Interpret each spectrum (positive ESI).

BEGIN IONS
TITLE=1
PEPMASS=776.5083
184.0726 12 C5H15NO4P+
249.1862 8
277.1788 100 C17H25O3+
278.1806 20
313.2737 9 C19H37O3+
320.2229 14
507.3975 8 C31H56O3P+
589.4465 92 C36H61O6+
590.4476 31
635.4890 59 C38H67O7+
636.4888 22 C38H69O5P+•
730.4659 14 C38H69NO10P+
773.4805 11
776.5055 10 C40H75NO11P+ (precursor)
END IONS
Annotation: Best ion formula, uncertain: C40H75NO11P+. tR 9.2 min.

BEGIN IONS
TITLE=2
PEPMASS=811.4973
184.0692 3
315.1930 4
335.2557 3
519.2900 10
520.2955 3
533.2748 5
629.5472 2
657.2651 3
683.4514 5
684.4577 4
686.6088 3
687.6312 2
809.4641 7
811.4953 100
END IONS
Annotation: Best ion formula, uncertain: C60H63N2+. Another ion of the same compound would help confirm this. tR 9.2 min.

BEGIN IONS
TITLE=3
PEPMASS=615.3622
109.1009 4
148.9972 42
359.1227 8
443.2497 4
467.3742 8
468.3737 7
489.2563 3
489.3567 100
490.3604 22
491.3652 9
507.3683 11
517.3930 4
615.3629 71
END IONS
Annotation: Likely formula C30H57O9P ([M+Na]+, ion C30H57NaO9P+). tR 9.3 min.

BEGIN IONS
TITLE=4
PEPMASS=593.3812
109.1007 19 C8H13+
123.1175 6 C9H15+
155.1065 8 C9H15O2+
173.1173 13 C9H17O3+
183.0412 17 C5H12O5P+
201.0497 6
229.1423 6 C12H21O4+
239.2390 9
313.2768 12
467.2755 5 C22H44O8P+
467.3733 100 C28H51O5+
468.3791 41
469.3792 10
533.2511 12
END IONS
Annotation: Likely formula C30H57O9P ([M+H]+, ion C30H58O9P+). tR 9.3 min.
Ranked candidates for C30H57O9P [M+H]+: CCCCCCCCCCCCCCCC(=O)OCC(COP(=O)(O)OCC)OC(=O)CCCCCCCC=O (in silico) 0.20; other 0.80

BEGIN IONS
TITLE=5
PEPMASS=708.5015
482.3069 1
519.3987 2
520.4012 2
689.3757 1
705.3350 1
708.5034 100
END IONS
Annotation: Ion formula C38H71NNaO9+; adduct and structure open. Another ion of the same compound would help confirm this. tR 9.4 min.

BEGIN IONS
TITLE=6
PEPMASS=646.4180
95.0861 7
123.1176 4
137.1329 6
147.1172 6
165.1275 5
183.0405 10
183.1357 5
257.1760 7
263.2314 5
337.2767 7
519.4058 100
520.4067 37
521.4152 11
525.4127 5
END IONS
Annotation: By mass alone: 165.1275 C11H17O+, 147.1172 C11H15+, 137.1329 C10H17+. tR 9.4 min.

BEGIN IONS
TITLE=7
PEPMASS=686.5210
233.2258 3
244.2278 6
245.2288 5
250.2527 13 C17H32N+
262.2528 100 C18H32N+
263.2566 24
280.2626 15 C18H34NO+
476.4464 5 C31H58NO2+
488.4468 17 C32H58NO2+
489.4486 7
490.4610 6 C32H60NO2+
506.4578 13 C32H60NO3+
507.4606 5
668.5126 6
END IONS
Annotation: Tentatively the lipid HexCer 32:2;O3 (C38H71NO9, [M+H]+). tR 9.4 min.

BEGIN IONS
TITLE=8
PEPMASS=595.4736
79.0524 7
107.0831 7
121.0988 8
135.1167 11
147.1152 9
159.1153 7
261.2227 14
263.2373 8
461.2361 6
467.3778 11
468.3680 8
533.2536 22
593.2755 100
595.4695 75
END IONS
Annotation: Best ion formula, uncertain: C39H63O4+. tR 9.6 min.

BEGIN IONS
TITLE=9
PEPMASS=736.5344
137.0575 1 C6H10NaO2+
249.1831 1 C14H26NaO2+
277.1785 2 C17H25O3+
278.1839 1
589.4448 2 C34H62NaO6+
590.4514 1
736.5337 100 C40H75NNaO9+ (precursor)
END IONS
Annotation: Tentatively the lipid HexCer 34:2;O3 (C40H75NO9, [M+Na]+). Another ion of the same compound would help confirm this. tR 10.0 min.

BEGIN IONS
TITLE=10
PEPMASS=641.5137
95.0853 7 C7H11+
133.1007 8 C10H13+
147.1169 11 C11H15+
148.9970 36
289.2500 8
335.2592 13
363.2859 14
387.1523 8
495.4045 26 C30H55O5+
496.4151 7
517.3887 100 C32H53O5+
518.3922 22
535.3968 11
641.5123 43 C41H69O5+ (precursor)
END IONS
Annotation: Best ion formula, uncertain: C41H69O5+. tR 10.0 min.

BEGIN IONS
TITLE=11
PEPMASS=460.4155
121.0645 100 C8H9O+
122.0679 10
138.0907 21 C8H12NO+
460.4149 25 C30H54NO2+ (precursor)
END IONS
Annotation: [M+H]+ of C30H53NO2; probably N-Docosanoyltyramine, CCCCCCCCCCCCCCCCCCCCCC(=O)NCCc1ccc(O)cc1 or a near isomer. tR 10.3 min.
Ranked candidates for C30H53NO2 [M+H]+: N-Docosanoyltyramine, CCCCCCCCCCCCCCCCCCCCCC(=O)NCCc1ccc(O)cc1 0.50; other 0.50

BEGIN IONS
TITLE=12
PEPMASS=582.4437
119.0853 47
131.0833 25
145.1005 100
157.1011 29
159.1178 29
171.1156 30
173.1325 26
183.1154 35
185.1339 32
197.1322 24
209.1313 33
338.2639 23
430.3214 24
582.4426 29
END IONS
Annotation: By mass alone: 173.1325 C13H17+, 157.1011 C12H13+, 145.1005 C11H13+, 119.0853 C9H11+. tR 10.5 min.

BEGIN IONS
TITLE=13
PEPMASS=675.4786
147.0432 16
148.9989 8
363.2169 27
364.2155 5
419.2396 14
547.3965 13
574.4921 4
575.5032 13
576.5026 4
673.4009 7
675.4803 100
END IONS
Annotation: Formula candidates: C38H68NaO8+, score 0.36. tR 10.5 min.

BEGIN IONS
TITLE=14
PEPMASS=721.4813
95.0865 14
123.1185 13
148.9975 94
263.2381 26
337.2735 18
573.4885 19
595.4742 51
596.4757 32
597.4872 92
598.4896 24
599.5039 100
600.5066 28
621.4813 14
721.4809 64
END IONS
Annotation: Ion formula C39H71NaO8P+; adduct and structure open. tR 10.6 min.

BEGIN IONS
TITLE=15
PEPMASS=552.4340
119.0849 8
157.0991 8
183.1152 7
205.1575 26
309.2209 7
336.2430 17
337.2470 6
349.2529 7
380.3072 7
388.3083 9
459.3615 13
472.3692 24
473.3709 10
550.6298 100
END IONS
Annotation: By mass alone: 119.0849 C9H11+. tR 12.1 min.

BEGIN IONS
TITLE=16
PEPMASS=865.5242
533.2551 28
534.2578 12
592.2672 30 C35H36N4O5+•
593.2756 77 C35H37N4O5+
594.2773 27
595.2802 6
863.4915 3
865.5255 100 C55H69N4O5+ (precursor)
END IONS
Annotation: Best ion formula, uncertain: C55H69N4O5+. Another ion of the same compound would help confirm this. tR 12.2 min.

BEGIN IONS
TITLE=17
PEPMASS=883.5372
226.9528 3
547.2353 61
548.2396 23
549.2373 9
579.2523 6 C40H35O4+
606.2462 24 C35H34N4O6+•
607.2523 100 C35H35N4O6+
608.2569 42
609.2592 11
855.5447 7
883.5361 56 C55H71N4O6+ (precursor)
END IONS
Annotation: Likely formula C55H70N4O6 ([M+H]+, ion C55H71N4O6+). tR 12.3 min.
Ranked candidates for C55H70N4O6 [M+H]+: C=CC1=C(C)C2=NC1=CC1=NC(=C(CC)C1=CO)C=C1N=C3C(=C1C)C(=O)C(C(=O)OC)C3=C1NC(=C2)C(C)C1CCC(=O)OCC=C(C)CCCC(C)CCCC1(C)CCC1C(C)C 0.08; C=Cc1c(C)c2cc3nc(c4c5[nH]c(cc6nc(cc1[nH]2)C(C=O)=C6CC)c(C)c5C(=O)C4C(=O)OC)C(CCC(=O)OCC=C(C)CCCC(C)CCCC(C)CCC=C(C)C)C3C (in silico) 0.03; C=CC1=C(C)C2=NC1=CC1=NC(=CC3=NC4=C(C5=NC(=C2)C(C)C5CCC(=O)OCC=C(C)CCCC(C)CCCC(C)CCC=C(C)C)C(O)(C(=O)OC)C(=O)C4=C3C)C(CC)=C1C (in silico) 0.03; other 0.86

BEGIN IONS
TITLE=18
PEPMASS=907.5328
553.2203 100
554.2239 36
555.2288 7
597.2087 10 C34H30N4NaO5+
598.2124 4
628.2288 4
629.2358 48
630.2404 20
631.2421 4
907.5330 42 C55H72N4NaO6+ (precursor)
END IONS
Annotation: Best ion formula, uncertain: C55H72N4NaO6+. tR 12.9 min.
Ranked candidates for C55H72N4O6 [M+Na]+: Pheophytin-b, C=Cc1c(C)c2cc3nc(c4c5[nH]c(cc6nc(cc1[nH]2)C(C=O)=C6CC)c(C)c5C(=O)C4C(=O)OC)C(CCC(=O)OCC=C(C)CCCC(C)CCCC(C)CCCC(C)C)C3C 0.13; other 0.87

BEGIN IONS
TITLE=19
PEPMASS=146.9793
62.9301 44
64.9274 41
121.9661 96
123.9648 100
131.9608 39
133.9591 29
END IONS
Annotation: Likely inorganic or metal-containing ion. tR 13.1 min.

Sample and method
Source given for the study: food metagenome
Acquired on: maXis
Study design: Untargeted LC-MS/MS metabolomics of a wide range of fruit, vegetable and other plant foods extracted with ethanol, as part of the Global FoodOmics project. Runs are single food items, with solvent blanks and standard mixes; no treatment comparison is intended.
Preparation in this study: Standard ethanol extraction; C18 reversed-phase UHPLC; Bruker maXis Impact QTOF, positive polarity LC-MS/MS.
Run details: extract: ethanol; method: C18 RP-UHPLC, positive mode, maXis Impact; material: leek
Project: GFOP - Food - Plate20 fruit/veg
